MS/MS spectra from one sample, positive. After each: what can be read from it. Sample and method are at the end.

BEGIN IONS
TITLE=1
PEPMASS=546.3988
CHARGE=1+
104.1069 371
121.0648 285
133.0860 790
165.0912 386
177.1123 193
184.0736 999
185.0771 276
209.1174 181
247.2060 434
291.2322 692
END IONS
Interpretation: Candidate ion formulas, none certain: C29H56NO8+, score 0.83. Assuming C29H56NO8+: main product ions: 291.2322 C19H31O2+, 247.2060 C17H27O+, 209.1174 C12H17O3+, 165.0912 C10H13O2+, 121.0648 C8H9O+. It comes off at 392 s.

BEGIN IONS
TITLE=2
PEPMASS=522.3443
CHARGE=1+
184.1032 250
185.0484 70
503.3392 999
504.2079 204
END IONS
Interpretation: Ion formula probably C26H51NO7P+. What was isolated is the M+2 isotope of that ion. It comes off at 403 s.

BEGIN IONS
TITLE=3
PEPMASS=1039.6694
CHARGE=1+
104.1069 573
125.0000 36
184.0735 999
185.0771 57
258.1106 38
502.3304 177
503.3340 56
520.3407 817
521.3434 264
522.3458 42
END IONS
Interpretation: Ion formula probably C52H101N2O14P2+. Class: Glycerophospholipids. It comes off at 404 s.
Annotated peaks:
  104.1069 = C5H14NO+
  184.0735 = C5H15NO4P+

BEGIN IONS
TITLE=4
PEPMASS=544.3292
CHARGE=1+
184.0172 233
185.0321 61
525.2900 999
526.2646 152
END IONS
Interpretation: The ion is C28H49NO7P+. What was isolated is the M+2 isotope of that ion. It comes off at 354 s.

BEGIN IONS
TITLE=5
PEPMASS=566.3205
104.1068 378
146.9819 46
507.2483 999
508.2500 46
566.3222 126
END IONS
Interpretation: Probably LPC 20:4, C28H50NO7P, as [M+Na]+. It comes off at 395 s.
Annotated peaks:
  104.1068 = C5H14NO+
  146.9819 = C2H5NaO4P+
  507.2483 = C25H41NaO7P+ (loss of C3H9N)
  566.3222 = C28H50NNaO7P+ (precursor)

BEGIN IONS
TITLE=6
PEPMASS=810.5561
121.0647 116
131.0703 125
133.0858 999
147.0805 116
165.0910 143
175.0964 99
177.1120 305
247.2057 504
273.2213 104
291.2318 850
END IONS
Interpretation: Tentatively CCCCCCCCCc1ccc(OCCOCCOCCOCCOCCOCCOCCOCCOCCOCCOCCOCCOCCO)cc1 or a related isomer (C41H76O14, [M+NH4]+). Class: Phenol ethers. It comes off at 367 s.
Chance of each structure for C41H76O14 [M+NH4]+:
  CCCCCCCCCc1ccc(OCCOCCOCCOCCOCCOCCOCCOCCOCCOCCOCCOCCOCCO)cc1 (0.38)
  CCC(C)CCC(CC)c1ccc(OCCOCCOCCOCCOCCOCCOCCOCCOCCOCCOCCOCCOCCO)cc1 (0.06)
  CCCCCCC(C)(C)c1ccc(OCCOCCOCCOCCOCCOCCOCCOCCOCCOCCOCCOCCOCCO)cc1 (0.05)
  CCCCCC(C)(CC)c1ccc(OCCOCCOCCOCCOCCOCCOCCOCCOCCOCCOCCOCCOCCO)cc1 (0.04)
  none of these (0.47)
Annotated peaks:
  121.0647 = C8H9O+
  131.0703 = C6H11O3+
  133.0858 = C6H13O3+
  147.0805 = C10H11O+
  165.0910 = C10H13O2+
  175.0964 = C8H15O4+
  177.1120 = C8H17O4+
  247.2057 = C17H27O+
  273.2213 = C19H29O+
  291.2318 = C19H31O2+

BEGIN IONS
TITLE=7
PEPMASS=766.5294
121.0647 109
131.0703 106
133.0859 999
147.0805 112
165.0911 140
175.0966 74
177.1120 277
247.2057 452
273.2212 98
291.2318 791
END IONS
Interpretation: Tentatively CCCCCCCCCc1ccc(OCCOCCOCCOCCOCCOCCOCCOCCOCCOCCOCCOCCO)cc1 or a related isomer (C39H72O13, [M+NH4]+). Class: Phenol ethers. It comes off at 375 s.
Chance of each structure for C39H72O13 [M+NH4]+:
  CCCCCCCCCc1ccc(OCCOCCOCCOCCOCCOCCOCCOCCOCCOCCOCCOCCO)cc1 (0.36)
  CCC(C)CCC(CC)c1ccc(OCCOCCOCCOCCOCCOCCOCCOCCOCCOCCOCCOCCO)cc1 (0.04)
  CCCCCCC(C)(C)c1ccc(OCCOCCOCCOCCOCCOCCOCCOCCOCCOCCOCCOCCO)cc1 (0.03)
  none of these (0.57)
Annotated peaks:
  121.0647 = C8H9O+
  131.0703 = C6H11O3+
  133.0859 = C6H13O3+
  147.0805 = C10H11O+
  165.0911 = C10H13O2+
  175.0966 = C8H15O4+
  177.1120 = C8H17O4+
  247.2057 = C17H27O+
  273.2212 = C19H29O+
  291.2318 = C19H31O2+

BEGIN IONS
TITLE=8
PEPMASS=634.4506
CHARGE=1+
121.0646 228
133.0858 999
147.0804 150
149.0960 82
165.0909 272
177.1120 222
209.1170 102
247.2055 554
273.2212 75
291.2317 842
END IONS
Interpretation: Tentatively Nonoxynol-9, CCCCCCCCCc1ccc(OCCOCCOCCOCCOCCOCCOCCOCCOCCO)cc1 (C33H60O10, [M+NH4]+). Class: Phenol ethers. It comes off at 390 s.
Chance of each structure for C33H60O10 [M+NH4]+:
  Nonoxynol-9, CCCCCCCCCc1ccc(OCCOCCOCCOCCOCCOCCOCCOCCOCCO)cc1 (0.52)
  CCC(C)CCC(CC)c1ccc(OCCOCCOCCOCCOCCOCCOCCOCCOCCO)cc1 (0.07)
  CCC(C)CC(C)(CC)c1ccc(OCCOCCOCCOCCOCCOCCOCCOCCOCCO)cc1 (0.06)
  CCCCCCC(C)(C)c1ccc(OCCOCCOCCOCCOCCOCCOCCOCCOCCO)cc1 (0.05)
  none of these (0.30)
Annotated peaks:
  121.0646 = C8H9O+
  133.0858 = C6H13O3+
  147.0804 = C10H11O+
  149.0960 = C10H13O+
  165.0909 = C10H13O2+
  177.1120 = C8H17O4+
  209.1170 = C12H17O3+
  247.2055 = C17H27O+
  273.2212 = C19H29O+
  291.2317 = C19H31O2+

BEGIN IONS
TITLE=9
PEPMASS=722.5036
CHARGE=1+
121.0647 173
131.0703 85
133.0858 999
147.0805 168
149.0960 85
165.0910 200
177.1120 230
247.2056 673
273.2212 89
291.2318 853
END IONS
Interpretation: Tentatively CCCCCCCCCc1ccc(OCCOCCOCCOCCOCCOCCOCCOCCOCCOCCOCCO)cc1 or a related isomer (C37H68O12, [M+NH4]+). Class: Phenol ethers. It comes off at 373 s.
Chance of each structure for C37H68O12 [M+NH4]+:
  CCCCCCCCCc1ccc(OCCOCCOCCOCCOCCOCCOCCOCCOCCOCCOCCO)cc1 (0.39)
  CCCCCCC(C)(C)c1ccc(OCCOCCOCCOCCOCCOCCOCCOCCOCCOCCOCCO)cc1 (0.05)
  CCC(C)CCC(CC)c1ccc(OCCOCCOCCOCCOCCOCCOCCOCCOCCOCCOCCO)cc1 (0.05)
  CCCCCC(C)(CC)c1ccc(OCCOCCOCCOCCOCCOCCOCCOCCOCCOCCOCCO)cc1 (0.04)
  none of these (0.47)
Annotated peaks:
  121.0647 = C8H9O+
  131.0703 = C6H11O3+
  133.0858 = C6H13O3+
  147.0805 = C10H11O+
  149.0960 = C10H13O+
  165.0910 = C10H13O2+
  177.1120 = C8H17O4+
  247.2056 = C17H27O+
  273.2212 = C19H29O+
  291.2318 = C19H31O2+

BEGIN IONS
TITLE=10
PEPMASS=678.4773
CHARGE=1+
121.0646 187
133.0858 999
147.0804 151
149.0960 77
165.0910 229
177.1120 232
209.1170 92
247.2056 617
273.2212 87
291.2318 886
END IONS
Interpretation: Tentatively CCCCCCCCCc1ccc(OCCOCCOCCOCCOCCOCCOCCOCCOCCOCCO)cc1 or a related isomer (C35H64O11, [M+NH4]+). Class: Phenol ethers. It comes off at 378 s.
Chance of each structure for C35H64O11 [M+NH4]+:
  CCCCCCCCCc1ccc(OCCOCCOCCOCCOCCOCCOCCOCCOCCOCCO)cc1 (0.34)
  CC(C)CC(C)CC(C)c1ccc(OCCOCCOCCOCCOCCOCCOCCOCCOCCOCCO)cc1 (0.06)
  CCC(C)CCC(CC)c1ccc(OCCOCCOCCOCCOCCOCCOCCOCCOCCOCCO)cc1 (0.06)
  CCCCCCC(C)(C)c1ccc(OCCOCCOCCOCCOCCOCCOCCOCCOCCOCCO)cc1 (0.04)
  CC(C)CCCCCCc1ccc(OCCOCCOCCOCCOCCOCCOCCOCCOCCOCCO)cc1 (0.03)
  none of these (0.47)
Annotated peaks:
  121.0646 = C8H9O+
  133.0858 = C6H13O3+
  147.0804 = C10H11O+
  149.0960 = C10H13O+
  165.0910 = C10H13O2+
  177.1120 = C8H17O4+
  209.1170 = C12H17O3+
  247.2056 = C17H27O+
  273.2212 = C19H29O+
  291.2318 = C19H31O2+

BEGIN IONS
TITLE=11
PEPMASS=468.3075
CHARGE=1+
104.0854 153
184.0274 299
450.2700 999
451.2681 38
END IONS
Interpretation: The ion is C22H47NO7P+. This scan alone may not settle the call. It comes off at 375 s.

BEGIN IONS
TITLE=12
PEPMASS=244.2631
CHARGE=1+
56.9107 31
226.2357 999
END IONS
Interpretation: Ion formula probably C15H34NO+. It comes off at 383 s.

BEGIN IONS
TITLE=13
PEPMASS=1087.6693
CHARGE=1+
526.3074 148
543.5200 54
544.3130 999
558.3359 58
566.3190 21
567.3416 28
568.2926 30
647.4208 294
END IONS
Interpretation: The ion is C56H101N2O14P2+. This scan alone may not settle the call. Some main peaks are unassigned, so the spectrum may be mixed. It comes off at 402 s.

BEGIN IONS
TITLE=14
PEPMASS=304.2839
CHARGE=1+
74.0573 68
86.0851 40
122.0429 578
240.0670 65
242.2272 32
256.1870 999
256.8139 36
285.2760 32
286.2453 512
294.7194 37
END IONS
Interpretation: Ion formula probably C17H38NO3+. This scan alone may not settle the call. Some main peaks are unassigned, so the spectrum may be mixed. It comes off at 387 s.

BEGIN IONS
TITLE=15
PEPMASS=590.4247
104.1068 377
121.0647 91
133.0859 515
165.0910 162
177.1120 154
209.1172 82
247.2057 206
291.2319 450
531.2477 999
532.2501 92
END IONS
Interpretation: The ion is C31H60NO9+. Class: Phenol ethers. It comes off at 386 s.
Annotated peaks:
  121.0647 = C8H9O+
  165.0910 = C10H13O2+
  209.1172 = C12H17O3+
  247.2057 = C17H27O+
  291.2319 = C19H31O2+

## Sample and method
Organism or sample type: Homo sapiens
Sample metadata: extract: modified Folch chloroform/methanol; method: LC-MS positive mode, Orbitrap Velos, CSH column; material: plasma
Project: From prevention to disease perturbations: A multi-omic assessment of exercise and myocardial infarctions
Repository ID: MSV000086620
